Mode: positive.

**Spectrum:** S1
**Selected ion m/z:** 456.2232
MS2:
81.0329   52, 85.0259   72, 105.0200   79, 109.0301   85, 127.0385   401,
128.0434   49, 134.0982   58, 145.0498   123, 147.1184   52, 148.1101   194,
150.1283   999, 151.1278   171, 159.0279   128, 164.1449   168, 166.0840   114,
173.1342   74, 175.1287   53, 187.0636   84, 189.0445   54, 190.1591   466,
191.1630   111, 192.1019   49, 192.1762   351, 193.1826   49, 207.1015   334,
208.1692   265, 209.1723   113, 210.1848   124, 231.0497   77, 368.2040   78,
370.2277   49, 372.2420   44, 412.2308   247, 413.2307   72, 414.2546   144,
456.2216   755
Small ions: 150.1283 C10H16N+, 145.0498 C6H9O4+. Retention time: 204 s.

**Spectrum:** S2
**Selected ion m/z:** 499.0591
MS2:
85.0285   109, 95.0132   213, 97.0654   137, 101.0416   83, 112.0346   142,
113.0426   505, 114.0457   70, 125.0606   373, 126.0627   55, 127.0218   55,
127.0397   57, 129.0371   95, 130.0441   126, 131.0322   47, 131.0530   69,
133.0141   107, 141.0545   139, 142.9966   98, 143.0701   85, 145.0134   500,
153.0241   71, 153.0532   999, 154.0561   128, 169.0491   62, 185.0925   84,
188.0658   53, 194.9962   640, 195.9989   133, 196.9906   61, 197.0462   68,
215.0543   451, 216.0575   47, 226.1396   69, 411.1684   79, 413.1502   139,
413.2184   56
Small ions: 145.0134 C5H5O5+, 143.0701 C7H11O3+, 141.0545 C7H9O3+, 97.0654 C6H9O+, 95.0132 C5H3O2+, 85.0285 C4H5O2+. Retention time: 263 s.

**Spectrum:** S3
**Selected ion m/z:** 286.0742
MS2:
81.0323   24, 111.0440   153 = C6H7O2+ loss of C6H9NO3S, 112.0494   35, 112.0739   40, 122.0609   131 = C7H8NO+ loss of C5H8O4S,
126.0576   33, 140.0704   91 = C7H10NO2+ loss of C5H6O3S, 150.0549   999 = C8H8NO2+ loss of C4H8O3S, 151.0593   55, 152.0693   97,
168.0658   437 = C8H10NO3+ loss of C4H6O2S, 178.0499   89 = C9H8NO3+ loss of C3H8O2S, 196.0610   59 = C9H10NO4+ loss of C3H6OS
Tentative composition C12H16NO5S+. Estimated probability 0.87. Retention time: 204 s.

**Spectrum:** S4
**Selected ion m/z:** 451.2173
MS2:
81.0718   38, 83.0846   54 = C6H11+, 85.0277   31, 95.0869   62, 97.1021   103 = C7H13+,
107.0851   73 = C8H11+, 109.1018   112 = C8H13+, 121.1010   31, 123.1164   233 = C9H15+, 124.1201   26,
125.0955   568 = C8H13O+, 126.0956   46, 127.0364   62, 127.1087   26, 141.1279   430 = C9H17O+,
142.1304   47, 145.0509   47, 149.1329   139 = C11H17+, 150.1378   40, 159.0279   28,
163.1114   32, 167.1428   206 = C11H19O+, 185.1534   999 = C11H21O2+, 186.1564   124, 191.1055   27,
205.1245   45, 209.1575   27, 215.1027   31, 272.0571   46, 291.1179   167,
292.1248   47
Tentative composition C20H35O11+. Estimated probability 0.79. Retention time: 236 s.

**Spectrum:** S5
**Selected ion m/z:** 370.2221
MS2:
85.0291   58 = C4H5O2+, 97.0294   63, 109.0284   41 = C6H5O2+, 127.0387   228 = C6H7O3+, 134.0963   52 = C9H12N+,
136.1102   78, 137.0575   59, 145.0274   184 = C9H5O2+, 145.0526   145 = C9H7NO+•, 147.1162   72 = C11H15+,
148.1129   120 = C10H14N+, 149.0602   42 = C9H9O2+, 150.1273   999 = C10H16N+, 151.1311   116, 163.0420   73,
163.1330   49 = C8H19O3+, 164.1425   271 = C11H18N+, 175.1376   40, 177.0538   552 = C10H9O3+ loss of C9H23NO3, 190.1590   599 = C13H20N+ loss of C6H12O6,
191.1644   60, 192.1739   230 = C13H22N+ loss of C6H10O6, 195.0637   107, 208.1698   478 = C13H22NO+ loss of C6H10O5, 209.1703   83,
210.1903   71, 326.1940   113, 370.2239   522 = precursor
Tentative composition C19H32NO6+. Estimated probability 0.59. Retention time: 184 s.

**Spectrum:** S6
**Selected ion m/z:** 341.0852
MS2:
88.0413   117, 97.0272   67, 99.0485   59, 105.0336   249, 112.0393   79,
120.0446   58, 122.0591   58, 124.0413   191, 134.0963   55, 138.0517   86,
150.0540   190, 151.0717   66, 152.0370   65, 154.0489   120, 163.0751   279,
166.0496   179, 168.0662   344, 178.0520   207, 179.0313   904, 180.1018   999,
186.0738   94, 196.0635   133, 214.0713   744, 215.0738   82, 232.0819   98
Mass differences fit C6H10O5 to 179.0313. Small ions: 134.0963 C9H12N+, 112.0393 C5H6NO2+. Retention time: 36 s.

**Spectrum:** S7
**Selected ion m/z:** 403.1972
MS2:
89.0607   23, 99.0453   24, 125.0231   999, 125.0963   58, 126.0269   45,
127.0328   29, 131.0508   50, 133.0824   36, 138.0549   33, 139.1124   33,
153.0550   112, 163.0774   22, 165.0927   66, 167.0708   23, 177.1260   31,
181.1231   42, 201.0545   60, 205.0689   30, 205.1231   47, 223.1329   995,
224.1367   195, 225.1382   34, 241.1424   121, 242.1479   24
Mass differences fit C6H12O6 to 223.1329. Small ions: 153.0550 C8H9O3+, 125.0963 C8H13O+, 125.0231 C6H5O3+. Retention time: 250 s.

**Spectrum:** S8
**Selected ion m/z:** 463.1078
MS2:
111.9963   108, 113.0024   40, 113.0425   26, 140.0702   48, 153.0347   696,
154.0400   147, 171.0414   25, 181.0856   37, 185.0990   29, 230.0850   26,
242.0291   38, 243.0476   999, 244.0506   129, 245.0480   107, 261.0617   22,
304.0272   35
Ranked ion formulas (unconfirmed): C18H24N4NaO5S2+ 0.10. Retention time: 205 s.

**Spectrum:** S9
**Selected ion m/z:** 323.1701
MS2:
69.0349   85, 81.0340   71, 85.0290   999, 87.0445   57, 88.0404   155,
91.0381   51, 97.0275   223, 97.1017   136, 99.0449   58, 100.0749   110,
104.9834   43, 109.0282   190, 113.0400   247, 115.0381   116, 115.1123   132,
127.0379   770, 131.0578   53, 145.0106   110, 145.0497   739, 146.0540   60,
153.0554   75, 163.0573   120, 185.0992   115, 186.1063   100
Small ions: 145.0497 C6H9O4+, 115.1123 C7H15O+, 109.0282 C6H5O2+, 97.1017 C7H13+, 87.0445 C4H7O2+, 85.0290 C4H5O2+, 81.0340 C5H5O+. Retention time: 244 s.

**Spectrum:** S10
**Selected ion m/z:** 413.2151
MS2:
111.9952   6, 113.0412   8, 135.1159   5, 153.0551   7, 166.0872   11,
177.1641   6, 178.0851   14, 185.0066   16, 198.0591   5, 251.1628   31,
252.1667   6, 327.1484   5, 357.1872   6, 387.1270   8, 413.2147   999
Mass differences fit C6H10O5 to 251.1628. Small ions: 153.0551 C8H9O3+. Retention time: 257 s.

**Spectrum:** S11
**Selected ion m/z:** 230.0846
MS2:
100.0211   205 = C4H6NS+ loss of C6H10O3, 101.0308   134, 102.0366   129 = C4H8NS+ loss of C6H8O3, 105.0369   46 = C4H9OS+ loss of C6H7NO2, 108.0780   50,
122.0961   39 = C8H12N+ loss of C2H4O3S, 125.0404   79, 130.0686   43 = C6H12NS+ loss of C4H4O3, 138.0472   42, 153.0367   94 = C8H9OS+ loss of C2H7NO2,
164.0356   41, 165.0388   46, 166.0665   40, 170.0650   38, 171.0461   63,
184.0791   117 = C9H14NOS+ loss of CH2O2, 184.9322   45, 230.0849   999 = precursor
Tentative composition C10H16NO3S+. Estimated probability 0.65. Retention time: 40 s.

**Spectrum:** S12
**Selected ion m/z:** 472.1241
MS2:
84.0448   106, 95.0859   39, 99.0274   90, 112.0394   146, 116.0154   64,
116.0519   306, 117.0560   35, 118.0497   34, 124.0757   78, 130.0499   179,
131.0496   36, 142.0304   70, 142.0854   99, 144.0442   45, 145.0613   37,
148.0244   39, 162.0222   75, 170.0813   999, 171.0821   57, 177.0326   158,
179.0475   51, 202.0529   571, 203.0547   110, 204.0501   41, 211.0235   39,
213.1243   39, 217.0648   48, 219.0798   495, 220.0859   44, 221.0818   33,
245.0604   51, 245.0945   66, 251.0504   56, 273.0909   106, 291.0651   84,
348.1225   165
Small ions: 170.0813 C8H12NO3+, 130.0499 C5H8NO3+, 124.0757 C7H10NO+, 112.0394 C5H6NO2+, 84.0448 C4H6NO+. Retention time: 224 s.

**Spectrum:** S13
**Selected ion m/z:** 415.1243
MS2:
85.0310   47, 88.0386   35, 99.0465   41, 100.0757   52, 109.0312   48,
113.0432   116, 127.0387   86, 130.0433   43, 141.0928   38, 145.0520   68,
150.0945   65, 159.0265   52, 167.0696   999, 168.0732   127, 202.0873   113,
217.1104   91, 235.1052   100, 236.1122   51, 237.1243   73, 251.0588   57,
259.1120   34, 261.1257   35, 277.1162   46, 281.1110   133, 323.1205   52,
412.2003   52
Small ions: 127.0387 C6H7O3+, 100.0757 C5H10NO+. Retention time: 213 s.

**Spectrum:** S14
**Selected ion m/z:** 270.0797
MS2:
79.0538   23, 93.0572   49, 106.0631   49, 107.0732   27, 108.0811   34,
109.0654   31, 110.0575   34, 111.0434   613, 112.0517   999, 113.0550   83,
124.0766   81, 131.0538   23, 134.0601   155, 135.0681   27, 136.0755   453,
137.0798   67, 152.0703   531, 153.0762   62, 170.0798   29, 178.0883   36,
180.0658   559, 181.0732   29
Small ions: 152.0703 C8H10NO2+, 136.0755 C8H10NO+. Commonly read as 136.0755 (tyrosine immonium), though other structures fit. Retention time: 239 s.

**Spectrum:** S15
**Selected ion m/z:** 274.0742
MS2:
68.0508   88, 77.0413   28, 92.0518   38, 94.0650   163 = C6H8N+ loss of C5H8O5S, 96.0449   66 = C5H6NO+ loss of C6H10O4S,
110.0598   814 = C6H8NO+ loss of C5H8O4S, 111.0637   108, 120.0437   156 = C7H6NO+ loss of C4H10O4S, 122.0575   67, 138.0544   898 = C7H8NO2+ loss of C4H8O3S,
139.0587   84, 140.0699   216 = C7H10NO2+ loss of C4H6O3S, 156.0655   144 = C7H10NO3+ loss of C4H6O2S, 166.0489   142, 184.0286   41,
184.0605   999 = C8H10NO4+ loss of C3H6OS, 185.0672   68
Tentative composition C11H16NO5S+. Estimated probability 0.51. Retention time: 167 s.

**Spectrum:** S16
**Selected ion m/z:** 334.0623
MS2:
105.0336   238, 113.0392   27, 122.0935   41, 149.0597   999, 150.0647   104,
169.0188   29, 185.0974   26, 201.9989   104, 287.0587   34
Ranked ion formulas (unconfirmed): C16H13N3NaO2S+ 0.09. Retention time: 223 s.

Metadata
Source given for the study: food metagenome
Instrument: maXis
Run details: setting: solid material, frozen; food category: food_source_plant; extract: ethanol-water (19:1); method: C18 reverse phase UHPLC, ESI positive, Bruker maXis impact HD; material: Onions_mature_raw
Data set: GFOP - Food - Beverage - Data set 1
Keywords: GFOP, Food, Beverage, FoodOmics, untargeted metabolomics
